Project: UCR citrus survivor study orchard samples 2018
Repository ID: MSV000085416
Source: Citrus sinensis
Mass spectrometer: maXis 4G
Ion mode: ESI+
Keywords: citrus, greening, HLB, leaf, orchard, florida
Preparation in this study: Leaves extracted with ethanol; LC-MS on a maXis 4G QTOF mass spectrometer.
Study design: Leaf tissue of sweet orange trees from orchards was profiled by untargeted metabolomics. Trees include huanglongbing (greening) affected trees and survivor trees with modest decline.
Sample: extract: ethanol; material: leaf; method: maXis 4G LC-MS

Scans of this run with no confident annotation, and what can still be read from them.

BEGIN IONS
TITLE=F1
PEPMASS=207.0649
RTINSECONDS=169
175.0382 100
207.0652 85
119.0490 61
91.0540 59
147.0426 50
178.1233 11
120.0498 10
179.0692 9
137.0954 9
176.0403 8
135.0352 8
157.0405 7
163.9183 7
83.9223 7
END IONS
The ion is C11H11O4+. A better scan would help confirm this. Confidence 0.98.
Peak assignments: m/z 91.0540 C7H7+ loss of C4H4O4; m/z 119.0490 C8H7O+ loss of C3H4O3; m/z 175.0382 C10H7O3+ loss of CH4O; m/z 179.0692 C10H11O3+ loss of CO; m/z 207.0652 precursor

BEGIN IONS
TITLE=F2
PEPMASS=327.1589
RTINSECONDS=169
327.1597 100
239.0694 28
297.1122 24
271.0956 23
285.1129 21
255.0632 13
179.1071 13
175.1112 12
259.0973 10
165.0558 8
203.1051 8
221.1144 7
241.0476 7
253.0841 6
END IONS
Likely formula C20H22O4 ([M+H]+, ion C20H23O4+).

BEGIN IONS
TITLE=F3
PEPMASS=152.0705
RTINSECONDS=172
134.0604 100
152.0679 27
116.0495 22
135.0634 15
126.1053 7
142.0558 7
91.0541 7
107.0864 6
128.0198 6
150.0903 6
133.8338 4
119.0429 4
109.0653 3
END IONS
Likely formula C8H9NO2 ([M+H]+, ion C8H10NO2+). A better scan would help confirm this. Confidence 0.87.
Chance of each structure for C8H9NO2 [M+H]+: N-Methylanthranilic Acid, CNc1ccccc1C(=O)O 26%; CC1=CC(=CNO)C(=O)C=C1 4%; 2-Amino-3-methylbenzoic acid, Cc1cccc(C(=O)O)c1N 3%; none of these 67%
Peak assignments: m/z 91.0541 C7H7+ loss of CH3NO2; m/z 116.0495 C8H6N+ loss of 2 H2O; m/z 134.0604 C8H8NO+ loss of H2O
